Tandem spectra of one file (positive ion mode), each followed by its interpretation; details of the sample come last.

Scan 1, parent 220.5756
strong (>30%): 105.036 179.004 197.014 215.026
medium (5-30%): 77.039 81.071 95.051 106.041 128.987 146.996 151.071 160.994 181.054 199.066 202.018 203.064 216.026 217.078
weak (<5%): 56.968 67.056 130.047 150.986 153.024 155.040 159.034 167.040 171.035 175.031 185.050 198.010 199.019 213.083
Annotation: No confident match or formula. RT 6.6 min.

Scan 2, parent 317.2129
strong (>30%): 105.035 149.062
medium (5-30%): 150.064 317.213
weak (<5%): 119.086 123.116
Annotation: Formula candidates: C20H29O3+ (58% of fragment height); C18H30NaO3+ (65% of fragment height). Under C20H29O3+: main product ions: 149.062 C9H9O2+, 105.035 C7H5O+. RT 6.7 min.

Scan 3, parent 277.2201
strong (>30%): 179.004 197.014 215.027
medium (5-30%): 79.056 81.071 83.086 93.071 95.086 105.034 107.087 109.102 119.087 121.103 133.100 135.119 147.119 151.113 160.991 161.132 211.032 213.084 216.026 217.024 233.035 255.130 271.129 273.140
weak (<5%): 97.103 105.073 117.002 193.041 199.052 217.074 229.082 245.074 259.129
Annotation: Best ion formula, uncertain: C18H29O2+. Some main peaks are unassigned, so the spectrum may be mixed. RT 6.7 min.

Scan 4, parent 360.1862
strong (>30%): 105.035 [C7H5O+] 163.077 [C10H11O2+]
medium (5-30%): 106.038 164.081 179.004 197.015 215.026
Annotation: [M+NH4]+ of C20H22O5; best candidate, uncertain: Di(propylene glycol) dibenzoate, CC(COCC(C)OC(=O)c1ccccc1)OC(=O)c1ccccc1. Class: Benzene and substituted derivatives. Estimated probability 0.62. RT 6.7 min.
Structure candidates for C20H22O5 [M+NH4]+, most likely first: Di(propylene glycol) dibenzoate, CC(COCC(C)OC(=O)c1ccccc1)OC(=O)c1ccccc1 (62%); 2-(2-benzoyloxypropoxy)propyl benzoate, CC(COC(=O)c1ccccc1)OCC(C)OC(=O)c1ccccc1 (14%); 2-(1-benzoyloxypropan-2-yloxy)propyl benzoate, CC(COC(=O)c1ccccc1)OC(C)COC(=O)c1ccccc1 (6%); 3-(3-benzoyloxypropoxy)propyl benzoate, O=C(OCCCOCCCOC(=O)c1ccccc1)c1ccccc1 (4%); other (14%)

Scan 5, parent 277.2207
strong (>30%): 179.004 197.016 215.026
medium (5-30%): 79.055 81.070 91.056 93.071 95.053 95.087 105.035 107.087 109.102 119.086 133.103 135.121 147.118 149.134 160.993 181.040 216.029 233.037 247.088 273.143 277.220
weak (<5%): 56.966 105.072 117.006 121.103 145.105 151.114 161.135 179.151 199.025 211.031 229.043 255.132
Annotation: By mass alone: 149.134 C11H17+, 107.087 C8H11+, 95.087 C7H11+. RT 6.7 min.

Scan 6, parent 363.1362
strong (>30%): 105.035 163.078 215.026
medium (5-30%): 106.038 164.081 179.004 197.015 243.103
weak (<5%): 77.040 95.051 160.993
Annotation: Formula candidates: C18H23N2O4S+ (95% of fragment height). RT 6.7 min.

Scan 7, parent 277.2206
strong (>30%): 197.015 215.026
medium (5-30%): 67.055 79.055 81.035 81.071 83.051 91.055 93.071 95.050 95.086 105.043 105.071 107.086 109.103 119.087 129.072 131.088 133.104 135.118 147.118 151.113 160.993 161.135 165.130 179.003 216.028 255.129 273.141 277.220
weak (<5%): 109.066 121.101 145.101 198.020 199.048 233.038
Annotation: By mass alone: 135.118 C10H15+, 109.103 C8H13+, 79.055 C6H7+, 67.055 C5H7+. RT 6.7 min.

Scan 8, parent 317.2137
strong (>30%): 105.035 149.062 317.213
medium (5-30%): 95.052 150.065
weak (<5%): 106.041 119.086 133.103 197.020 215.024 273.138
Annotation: Best ion formula, uncertain: C20H29O3+. This spectrum alone may not be enough to confirm it. Some main peaks are unassigned, so the spectrum may be mixed. RT 6.8 min.

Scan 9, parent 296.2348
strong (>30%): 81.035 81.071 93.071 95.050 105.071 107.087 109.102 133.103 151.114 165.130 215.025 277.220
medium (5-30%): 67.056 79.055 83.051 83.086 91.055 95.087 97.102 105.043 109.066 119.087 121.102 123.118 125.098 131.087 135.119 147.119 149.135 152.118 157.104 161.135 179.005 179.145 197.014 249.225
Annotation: Formula candidates: C16H30N3O2+ (82% of fragment height). Top candidate: [M+H]+ of C16H29N3O2. Under C16H30N3O2+: fragment formulas: 179.145 C12H19O+, 165.130 C11H17O+, 151.114 C10H15O+, 147.119 C11H15+, 135.119 C10H15+, 133.103 C10H13+, 131.087 C10H11+, 125.098 C8H13O+, 123.118 C9H15+, 121.102 C9H13+, 119.087 C9H11+, 109.102 C8H13+, 109.066 C7H9O+, 107.087 C8H11+, 105.071 C8H9+, 105.043 C6H5N2+, 97.102 C7H13+, 95.087 C7H11+, 95.050 C6H7O+, 93.071 C7H9+, 91.055 C7H7+, 83.086 C6H11+, 83.051 C5H7O+, 81.071 C6H9+, 81.035 C5H5O+, 79.055 C6H7+, 67.056 C5H7+. RT 6.8 min.

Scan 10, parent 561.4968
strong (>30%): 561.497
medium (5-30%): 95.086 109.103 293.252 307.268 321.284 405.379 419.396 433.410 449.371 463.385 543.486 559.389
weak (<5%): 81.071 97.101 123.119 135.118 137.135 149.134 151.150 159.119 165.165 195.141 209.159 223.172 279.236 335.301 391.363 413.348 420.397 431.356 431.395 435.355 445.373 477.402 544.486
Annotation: Mass differences fit H2O to 543.486. By mass alone: 165.165 C12H21+, 151.150 C11H19+, 149.134 C11H17+, 137.135 C10H17+, 135.118 C10H15+, 123.119 C9H15+, 109.103 C8H13+, 97.101 C7H13+, 81.071 C6H9+. RT 6.8 min.

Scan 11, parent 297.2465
strong (>30%): 95.086 [C7H11+] 169.124 [C10H17O2+]
medium (5-30%): 67.055 [C5H7+] 79.055 [C6H7+] 81.071 [C6H9+] 83.087 [C6H11+] 91.055 [C7H7+] 93.071 [C7H9+] 97.067 [C6H9O+] 107.087 [C8H11+] 109.103 [C8H13+] 119.087 [C9H11+] 121.103 123.119 125.098 [C8H13O+] 127.113 [C8H15O+] 131.089 133.103 [C10H13+] 135.118 [C10H15+] 137.097 [C9H13O+] 147.120 149.134 [C11H17+] 151.114 [C10H15O+] 153.128 [C10H17O+] 155.145 [C10H19O+] 167.145 [C11H19O+] 170.127 189.047 227.063 245.073 251.240 [C17H31O+ (CH2O2 lost)] 263.084 279.237 297.242 [C18H33O3+ precursor]
weak (<5%): 113.062 215.026
Annotation: The ion is C18H33O3+. This scan alone may not settle the call. Estimated probability 0.91. RT 7.0 min.

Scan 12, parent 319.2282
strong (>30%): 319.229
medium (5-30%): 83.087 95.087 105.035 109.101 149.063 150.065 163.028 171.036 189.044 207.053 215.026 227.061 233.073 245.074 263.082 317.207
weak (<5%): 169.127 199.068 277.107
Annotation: Best ion formula, uncertain: C20H31O3+. This scan alone may not settle the call. RT 7.0 min.

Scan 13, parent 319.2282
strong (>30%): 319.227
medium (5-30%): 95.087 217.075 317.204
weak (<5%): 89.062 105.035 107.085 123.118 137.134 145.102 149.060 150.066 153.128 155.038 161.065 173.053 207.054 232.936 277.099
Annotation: The ion is C18H32NaO3+. Another ion of the same compound would help confirm this. RT 7.0 min.

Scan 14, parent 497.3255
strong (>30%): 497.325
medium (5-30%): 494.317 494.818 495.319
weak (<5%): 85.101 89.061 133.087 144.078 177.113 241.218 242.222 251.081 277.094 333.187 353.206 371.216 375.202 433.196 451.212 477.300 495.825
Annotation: By mass alone: 89.061 C4H9O2+, 85.101 C6H13+. Commonly read as 89.061 (polyethylene glycol unit), though other structures fit. RT 7.1 min.

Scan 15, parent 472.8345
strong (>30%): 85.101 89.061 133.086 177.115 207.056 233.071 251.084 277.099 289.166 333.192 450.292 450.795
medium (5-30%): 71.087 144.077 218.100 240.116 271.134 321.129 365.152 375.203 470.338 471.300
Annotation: By mass alone: 89.061 C4H9O2+, 85.101 C6H13+, 71.087 C5H11+. Commonly read as 89.061 (polyethylene glycol unit), though other structures fit. RT 7.2 min.

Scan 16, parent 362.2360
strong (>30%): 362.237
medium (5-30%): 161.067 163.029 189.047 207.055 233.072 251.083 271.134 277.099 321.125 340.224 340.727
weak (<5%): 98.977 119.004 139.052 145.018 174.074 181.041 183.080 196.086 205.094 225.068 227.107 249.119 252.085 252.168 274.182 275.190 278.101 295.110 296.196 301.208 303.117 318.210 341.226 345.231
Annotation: Reads as calcium adduct ion (CaC17H39N2OCl+). Estimated probability 0.65. RT 7.2 min.

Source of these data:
Species: Homo sapiens
MS platform: impact
Sample metadata: method: C18 reverse phase, positive ESI, Bruker Maxis Impact; clinical group: type 1 diabetes; extract: methanol-water (1:1); material: feces
Study: SEED Grants - - Fecal
Tags: GNPS, SEED Grants, Metabolomics, Fecal
